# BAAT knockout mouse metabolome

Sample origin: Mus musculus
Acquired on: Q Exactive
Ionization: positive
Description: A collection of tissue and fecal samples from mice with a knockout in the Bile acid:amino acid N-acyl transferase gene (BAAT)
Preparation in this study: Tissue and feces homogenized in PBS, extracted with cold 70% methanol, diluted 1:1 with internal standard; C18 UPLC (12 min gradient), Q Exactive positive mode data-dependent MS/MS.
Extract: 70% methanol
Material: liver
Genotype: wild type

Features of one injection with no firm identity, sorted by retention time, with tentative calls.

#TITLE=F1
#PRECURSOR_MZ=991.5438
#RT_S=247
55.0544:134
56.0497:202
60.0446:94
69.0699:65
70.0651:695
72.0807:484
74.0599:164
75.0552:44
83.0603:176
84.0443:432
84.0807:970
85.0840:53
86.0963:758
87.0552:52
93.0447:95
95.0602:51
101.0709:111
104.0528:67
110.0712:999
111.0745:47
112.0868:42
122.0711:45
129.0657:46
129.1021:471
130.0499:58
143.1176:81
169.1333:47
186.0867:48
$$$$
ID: By mass alone: 143.1176 C7H15N2O+, 130.0499 C5H8NO3+, 129.1021 C6H13N2O+, 110.0712 C5H8N3+, 101.0709 C4H9N2O+, 95.0602 C5H7N2+, 93.0447 C5H5N2+, 87.0552 C3H7N2O+, 86.0963 C5H12N+, 84.0807 C5H10N+, 84.0443 C4H6NO+, 83.0603 C4H7N2+, 74.0599 C3H8NO+, 72.0807 C4H10N+, 70.0651 C4H8N+, 69.0699 C5H9+, 60.0446 C2H6NO+, 56.0497 C3H6N+, 55.0544 C4H7+. Commonly read as 110.0712 (histidine immonium), 86.0963 (leucine or isoleucine immonium), 84.0807 (lysine or pipecolate immonium), though other structures fit. Formula: undetermined. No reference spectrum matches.

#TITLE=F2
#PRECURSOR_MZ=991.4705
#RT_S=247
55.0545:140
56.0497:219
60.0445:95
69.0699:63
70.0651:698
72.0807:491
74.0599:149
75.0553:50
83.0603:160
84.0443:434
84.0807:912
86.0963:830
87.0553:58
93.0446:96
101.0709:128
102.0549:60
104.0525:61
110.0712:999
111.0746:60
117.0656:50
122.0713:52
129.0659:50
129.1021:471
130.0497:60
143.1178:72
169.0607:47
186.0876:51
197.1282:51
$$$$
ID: By mass alone: 143.1178 C7H15N2O+, 130.0497 C5H8NO3+, 129.1021 C6H13N2O+, 129.0659 C5H9N2O2+, 122.0713 C6H8N3+, 117.0656 C4H9N2O2+, 110.0712 C5H8N3+, 102.0549 C4H8NO2+, 101.0709 C4H9N2O+, 93.0446 C5H5N2+, 87.0553 C3H7N2O+, 86.0963 C5H12N+, 84.0807 C5H10N+, 84.0443 C4H6NO+, 83.0603 C4H7N2+, 75.0553 C2H7N2O+, 74.0599 C3H8NO+, 72.0807 C4H10N+, 70.0651 C4H8N+, 69.0699 C5H9+, 60.0445 C2H6NO+, 56.0497 C3H6N+, 55.0545 C4H7+. Commonly read as 110.0712 (histidine immonium), 86.0963 (leucine or isoleucine immonium), 84.0807 (lysine or pipecolate immonium), though other structures fit. Formula: undetermined. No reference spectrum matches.

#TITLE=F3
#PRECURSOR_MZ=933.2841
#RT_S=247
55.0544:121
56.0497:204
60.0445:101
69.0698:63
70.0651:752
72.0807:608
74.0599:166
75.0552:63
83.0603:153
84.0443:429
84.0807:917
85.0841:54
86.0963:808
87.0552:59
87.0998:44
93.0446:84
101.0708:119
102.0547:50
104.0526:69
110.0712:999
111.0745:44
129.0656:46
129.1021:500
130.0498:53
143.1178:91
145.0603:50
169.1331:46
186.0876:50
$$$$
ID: By mass alone: 143.1178 C7H15N2O+, 130.0498 C5H8NO3+, 129.1021 C6H13N2O+, 110.0712 C5H8N3+, 101.0708 C4H9N2O+, 93.0446 C5H5N2+, 87.0552 C3H7N2O+, 86.0963 C5H12N+, 84.0807 C5H10N+, 84.0443 C4H6NO+, 83.0603 C4H7N2+, 75.0552 C2H7N2O+, 74.0599 C3H8NO+, 72.0807 C4H10N+, 70.0651 C4H8N+, 69.0698 C5H9+, 60.0445 C2H6NO+, 56.0497 C3H6N+, 55.0544 C4H7+. Commonly read as 110.0712 (histidine immonium), 86.0963 (leucine or isoleucine immonium), 84.0807 (lysine or pipecolate immonium), though other structures fit. Formula: undetermined. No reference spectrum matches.

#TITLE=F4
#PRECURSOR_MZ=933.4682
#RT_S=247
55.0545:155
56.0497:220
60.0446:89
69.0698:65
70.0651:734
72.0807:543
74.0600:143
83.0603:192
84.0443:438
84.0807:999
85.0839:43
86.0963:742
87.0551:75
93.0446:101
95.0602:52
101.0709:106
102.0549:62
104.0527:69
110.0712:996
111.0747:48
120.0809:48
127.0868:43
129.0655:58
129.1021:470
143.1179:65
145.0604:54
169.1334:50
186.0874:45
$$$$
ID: By mass alone: 169.1334 C9H17N2O+, 145.0604 C5H9N2O3+, 143.1179 C7H15N2O+, 129.1021 C6H13N2O+, 129.0655 C5H9N2O2+, 110.0712 C5H8N3+, 102.0549 C4H8NO2+, 101.0709 C4H9N2O+, 95.0602 C5H7N2+, 93.0446 C5H5N2+, 87.0551 C3H7N2O+, 86.0963 C5H12N+, 84.0807 C5H10N+, 84.0443 C4H6NO+, 83.0603 C4H7N2+, 74.0600 C3H8NO+, 72.0807 C4H10N+, 70.0651 C4H8N+, 69.0698 C5H9+, 60.0446 C2H6NO+, 56.0497 C3H6N+, 55.0545 C4H7+. Commonly read as 110.0712 (histidine immonium), 86.0963 (leucine or isoleucine immonium), 84.0807 (lysine or pipecolate immonium), though other structures fit. Formula: undetermined. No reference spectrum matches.

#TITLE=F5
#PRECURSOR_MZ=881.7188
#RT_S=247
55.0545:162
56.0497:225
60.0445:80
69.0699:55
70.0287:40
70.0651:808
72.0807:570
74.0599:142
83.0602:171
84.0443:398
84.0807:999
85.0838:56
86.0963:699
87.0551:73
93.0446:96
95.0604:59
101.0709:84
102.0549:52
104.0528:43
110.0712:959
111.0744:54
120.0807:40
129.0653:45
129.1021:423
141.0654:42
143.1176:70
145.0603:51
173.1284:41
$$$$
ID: By mass alone: 145.0603 C5H9N2O3+, 143.1176 C7H15N2O+, 129.1021 C6H13N2O+, 110.0712 C5H8N3+, 102.0549 C4H8NO2+, 101.0709 C4H9N2O+, 95.0604 C5H7N2+, 93.0446 C5H5N2+, 87.0551 C3H7N2O+, 86.0963 C5H12N+, 84.0807 C5H10N+, 84.0443 C4H6NO+, 83.0602 C4H7N2+, 74.0599 C3H8NO+, 72.0807 C4H10N+, 70.0651 C4H8N+, 69.0699 C5H9+, 60.0445 C2H6NO+, 56.0497 C3H6N+, 55.0545 C4H7+. Commonly read as 110.0712 (histidine immonium), 86.0963 (leucine or isoleucine immonium), 84.0807 (lysine or pipecolate immonium), though other structures fit. Formula: undetermined. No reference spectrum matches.

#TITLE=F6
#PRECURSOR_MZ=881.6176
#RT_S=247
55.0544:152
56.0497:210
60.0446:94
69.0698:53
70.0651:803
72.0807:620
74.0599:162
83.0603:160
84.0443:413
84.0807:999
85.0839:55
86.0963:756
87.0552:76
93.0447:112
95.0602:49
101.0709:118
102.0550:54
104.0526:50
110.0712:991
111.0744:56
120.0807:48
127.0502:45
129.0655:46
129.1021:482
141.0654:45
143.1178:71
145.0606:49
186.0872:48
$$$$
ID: By mass alone: 143.1178 C7H15N2O+, 129.1021 C6H13N2O+, 110.0712 C5H8N3+, 102.0550 C4H8NO2+, 101.0709 C4H9N2O+, 93.0447 C5H5N2+, 87.0552 C3H7N2O+, 86.0963 C5H12N+, 84.0807 C5H10N+, 84.0443 C4H6NO+, 83.0603 C4H7N2+, 74.0599 C3H8NO+, 72.0807 C4H10N+, 70.0651 C4H8N+, 69.0698 C5H9+, 60.0446 C2H6NO+, 56.0497 C3H6N+, 55.0544 C4H7+. Commonly read as 110.0712 (histidine immonium), 86.0963 (leucine or isoleucine immonium), 84.0807 (lysine or pipecolate immonium), though other structures fit. Formula: undetermined. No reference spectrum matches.

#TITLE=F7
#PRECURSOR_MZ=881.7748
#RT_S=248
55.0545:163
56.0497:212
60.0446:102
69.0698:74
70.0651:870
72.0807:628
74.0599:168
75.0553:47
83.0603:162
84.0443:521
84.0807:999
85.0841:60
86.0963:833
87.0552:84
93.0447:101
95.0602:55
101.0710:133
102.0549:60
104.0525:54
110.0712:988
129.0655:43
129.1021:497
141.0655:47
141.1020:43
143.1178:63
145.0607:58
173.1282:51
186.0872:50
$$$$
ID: By mass alone: 173.1282 C8H17N2O2+, 145.0607 C5H9N2O3+, 143.1178 C7H15N2O+, 129.1021 C6H13N2O+, 110.0712 C5H8N3+, 102.0549 C4H8NO2+, 101.0710 C4H9N2O+, 95.0602 C5H7N2+, 93.0447 C5H5N2+, 87.0552 C3H7N2O+, 86.0963 C5H12N+, 84.0807 C5H10N+, 84.0443 C4H6NO+, 83.0603 C4H7N2+, 74.0599 C3H8NO+, 72.0807 C4H10N+, 70.0651 C4H8N+, 69.0698 C5H9+, 60.0446 C2H6NO+, 56.0497 C3H6N+, 55.0545 C4H7+. Commonly read as 110.0712 (histidine immonium), 86.0963 (leucine or isoleucine immonium), 84.0807 (lysine or pipecolate immonium), though other structures fit. Formula: undetermined. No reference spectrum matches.

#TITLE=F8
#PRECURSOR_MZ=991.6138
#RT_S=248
55.0544:124 C4H7+
56.0497:246 C3H6N+
60.0445:101 C2H6NO+
69.0698:87 C5H9+
70.0651:763 C4H8N+
72.0807:543 C4H10N+
74.0599:183 C3H8NO+
83.0602:181 C4H7N2+
84.0443:443 C4H6NO+
84.0807:988 C5H10N+
85.0838:52
86.0963:856 C5H12N+
87.0552:64 C3H7N2O+
93.0446:110 C5H5N2+
95.0601:53 C5H7N2+
101.0709:123 C4H9N2O+
102.0548:63 C4H8NO2+
104.0526:75
110.0712:999 C5H8N3+
111.0744:53
129.0658:61 C5H9N2O2+
129.1021:523 C6H13N2O+
130.0498:67 C5H8NO3+
141.0660:49 C6H9N2O2+
143.1177:73 C7H15N2O+
145.0607:54 C5H9N2O3+
169.1334:49 C9H17N2O+
186.0868:64 C7H12N3O3+
$$$$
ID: Tentative composition C48H83N10O12+. Another ion of the same compound would help confirm this.

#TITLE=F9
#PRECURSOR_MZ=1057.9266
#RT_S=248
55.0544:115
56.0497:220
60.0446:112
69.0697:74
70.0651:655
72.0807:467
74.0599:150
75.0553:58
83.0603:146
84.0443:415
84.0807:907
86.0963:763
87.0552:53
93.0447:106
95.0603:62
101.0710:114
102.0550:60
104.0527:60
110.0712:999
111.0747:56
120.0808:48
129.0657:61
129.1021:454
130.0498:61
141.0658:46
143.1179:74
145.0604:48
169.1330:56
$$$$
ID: By mass alone: 169.1330 C9H17N2O+, 143.1179 C7H15N2O+, 130.0498 C5H8NO3+, 129.1021 C6H13N2O+, 129.0657 C5H9N2O2+, 110.0712 C5H8N3+, 102.0550 C4H8NO2+, 101.0710 C4H9N2O+, 95.0603 C5H7N2+, 93.0447 C5H5N2+, 87.0552 C3H7N2O+, 86.0963 C5H12N+, 84.0807 C5H10N+, 84.0443 C4H6NO+, 83.0603 C4H7N2+, 75.0553 C2H7N2O+, 74.0599 C3H8NO+, 72.0807 C4H10N+, 70.0651 C4H8N+, 69.0697 C5H9+, 60.0446 C2H6NO+, 56.0497 C3H6N+, 55.0544 C4H7+. Commonly read as 110.0712 (histidine immonium), 86.0963 (leucine or isoleucine immonium), 84.0807 (lysine or pipecolate immonium), though other structures fit. Formula: undetermined. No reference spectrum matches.

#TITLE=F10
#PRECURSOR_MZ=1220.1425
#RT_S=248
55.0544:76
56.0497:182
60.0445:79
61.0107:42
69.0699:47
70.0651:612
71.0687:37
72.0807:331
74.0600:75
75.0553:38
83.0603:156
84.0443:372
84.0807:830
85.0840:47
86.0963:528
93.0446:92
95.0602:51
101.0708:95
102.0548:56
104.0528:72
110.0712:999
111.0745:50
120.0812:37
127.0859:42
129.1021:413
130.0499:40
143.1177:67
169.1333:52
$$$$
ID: By mass alone: 169.1333 C9H17N2O+, 143.1177 C7H15N2O+, 129.1021 C6H13N2O+, 110.0712 C5H8N3+, 102.0548 C4H8NO2+, 101.0708 C4H9N2O+, 95.0602 C5H7N2+, 93.0446 C5H5N2+, 86.0963 C5H12N+, 84.0807 C5H10N+, 84.0443 C4H6NO+, 83.0603 C4H7N2+, 74.0600 C3H8NO+, 72.0807 C4H10N+, 70.0651 C4H8N+, 60.0445 C2H6NO+, 56.0497 C3H6N+, 55.0544 C4H7+. Commonly read as 110.0712 (histidine immonium), 86.0963 (leucine or isoleucine immonium), 84.0807 (lysine or pipecolate immonium), though other structures fit. Formula: undetermined. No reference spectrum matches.

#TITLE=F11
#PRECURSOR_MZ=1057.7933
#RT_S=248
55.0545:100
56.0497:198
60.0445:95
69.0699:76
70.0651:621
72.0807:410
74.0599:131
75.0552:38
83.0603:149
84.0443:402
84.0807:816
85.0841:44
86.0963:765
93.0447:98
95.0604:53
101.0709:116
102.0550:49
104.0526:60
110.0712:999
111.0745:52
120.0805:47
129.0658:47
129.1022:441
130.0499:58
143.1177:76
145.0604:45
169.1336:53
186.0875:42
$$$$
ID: By mass alone: 169.1336 C9H17N2O+, 143.1177 C7H15N2O+, 130.0499 C5H8NO3+, 129.1022 C6H13N2O+, 110.0712 C5H8N3+, 101.0709 C4H9N2O+, 95.0604 C5H7N2+, 93.0447 C5H5N2+, 86.0963 C5H12N+, 84.0807 C5H10N+, 84.0443 C4H6NO+, 83.0603 C4H7N2+, 74.0599 C3H8NO+, 72.0807 C4H10N+, 70.0651 C4H8N+, 69.0699 C5H9+, 60.0445 C2H6NO+, 56.0497 C3H6N+, 55.0545 C4H7+. Commonly read as 110.0712 (histidine immonium), 86.0963 (leucine or isoleucine immonium), 84.0807 (lysine or pipecolate immonium), though other structures fit. Formula: undetermined. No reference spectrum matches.

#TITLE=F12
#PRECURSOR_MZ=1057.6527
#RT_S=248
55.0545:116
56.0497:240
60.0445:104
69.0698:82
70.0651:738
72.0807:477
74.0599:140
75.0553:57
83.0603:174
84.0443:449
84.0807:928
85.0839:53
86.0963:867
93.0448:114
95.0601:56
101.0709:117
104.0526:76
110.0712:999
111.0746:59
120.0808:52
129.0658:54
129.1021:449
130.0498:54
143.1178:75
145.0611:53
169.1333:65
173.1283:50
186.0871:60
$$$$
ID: By mass alone: 169.1333 C9H17N2O+, 145.0611 C5H9N2O3+, 143.1178 C7H15N2O+, 130.0498 C5H8NO3+, 129.1021 C6H13N2O+, 129.0658 C5H9N2O2+, 120.0808 C8H10N+, 110.0712 C5H8N3+, 101.0709 C4H9N2O+, 95.0601 C5H7N2+, 93.0448 C5H5N2+, 86.0963 C5H12N+, 84.0807 C5H10N+, 84.0443 C4H6NO+, 83.0603 C4H7N2+, 75.0553 C2H7N2O+, 74.0599 C3H8NO+, 72.0807 C4H10N+, 70.0651 C4H8N+, 69.0698 C5H9+, 60.0445 C2H6NO+, 56.0497 C3H6N+, 55.0545 C4H7+. Commonly read as 110.0712 (histidine immonium), 86.0963 (leucine or isoleucine immonium), 84.0807 (lysine or pipecolate immonium), though other structures fit. Formula: undetermined. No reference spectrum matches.

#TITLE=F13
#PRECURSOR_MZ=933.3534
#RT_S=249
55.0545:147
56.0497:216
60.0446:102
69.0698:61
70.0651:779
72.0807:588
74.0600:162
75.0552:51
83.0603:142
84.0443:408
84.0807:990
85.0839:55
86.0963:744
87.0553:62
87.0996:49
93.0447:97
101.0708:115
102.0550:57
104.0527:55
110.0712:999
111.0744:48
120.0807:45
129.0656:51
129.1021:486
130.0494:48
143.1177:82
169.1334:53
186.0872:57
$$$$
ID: By mass alone: 169.1334 C9H17N2O+, 143.1177 C7H15N2O+, 129.1021 C6H13N2O+, 129.0656 C5H9N2O2+, 110.0712 C5H8N3+, 102.0550 C4H8NO2+, 101.0708 C4H9N2O+, 93.0447 C5H5N2+, 87.0553 C3H7N2O+, 86.0963 C5H12N+, 84.0807 C5H10N+, 84.0443 C4H6NO+, 83.0603 C4H7N2+, 75.0552 C2H7N2O+, 74.0600 C3H8NO+, 72.0807 C4H10N+, 70.0651 C4H8N+, 69.0698 C5H9+, 60.0446 C2H6NO+, 56.0497 C3H6N+, 55.0545 C4H7+. Commonly read as 110.0712 (histidine immonium), 86.0963 (leucine or isoleucine immonium), 84.0807 (lysine or pipecolate immonium), though other structures fit. Formula: undetermined. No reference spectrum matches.

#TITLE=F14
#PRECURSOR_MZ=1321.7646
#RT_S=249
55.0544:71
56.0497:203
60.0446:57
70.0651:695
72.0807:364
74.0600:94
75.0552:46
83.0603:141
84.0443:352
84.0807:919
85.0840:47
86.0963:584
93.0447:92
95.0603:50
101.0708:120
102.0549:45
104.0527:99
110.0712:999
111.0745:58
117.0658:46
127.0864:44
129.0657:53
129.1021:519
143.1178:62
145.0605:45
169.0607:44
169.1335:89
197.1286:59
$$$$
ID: By mass alone: 169.1335 C9H17N2O+, 143.1178 C7H15N2O+, 129.1021 C6H13N2O+, 129.0657 C5H9N2O2+, 110.0712 C5H8N3+, 101.0708 C4H9N2O+, 93.0447 C5H5N2+, 86.0963 C5H12N+, 84.0807 C5H10N+, 84.0443 C4H6NO+, 83.0603 C4H7N2+, 74.0600 C3H8NO+, 72.0807 C4H10N+, 70.0651 C4H8N+, 60.0446 C2H6NO+, 56.0497 C3H6N+, 55.0544 C4H7+. Commonly read as 110.0712 (histidine immonium), 86.0963 (leucine or isoleucine immonium), 84.0807 (lysine or pipecolate immonium), though other structures fit. Formula: undetermined. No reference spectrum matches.

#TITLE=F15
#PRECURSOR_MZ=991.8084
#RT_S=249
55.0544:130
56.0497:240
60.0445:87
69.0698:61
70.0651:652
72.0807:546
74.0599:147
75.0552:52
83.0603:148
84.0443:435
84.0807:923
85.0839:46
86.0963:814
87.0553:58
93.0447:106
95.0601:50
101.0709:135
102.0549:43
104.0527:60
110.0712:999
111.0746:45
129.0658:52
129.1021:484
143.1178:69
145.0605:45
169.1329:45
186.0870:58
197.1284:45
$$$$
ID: By mass alone: 143.1178 C7H15N2O+, 129.1021 C6H13N2O+, 129.0658 C5H9N2O2+, 110.0712 C5H8N3+, 101.0709 C4H9N2O+, 95.0601 C5H7N2+, 93.0447 C5H5N2+, 87.0553 C3H7N2O+, 86.0963 C5H12N+, 84.0807 C5H10N+, 84.0443 C4H6NO+, 83.0603 C4H7N2+, 75.0552 C2H7N2O+, 74.0599 C3H8NO+, 72.0807 C4H10N+, 70.0651 C4H8N+, 69.0698 C5H9+, 60.0445 C2H6NO+, 56.0497 C3H6N+, 55.0544 C4H7+. Commonly read as 110.0712 (histidine immonium), 86.0963 (leucine or isoleucine immonium), 84.0807 (lysine or pipecolate immonium), though other structures fit. Formula: undetermined. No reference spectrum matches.
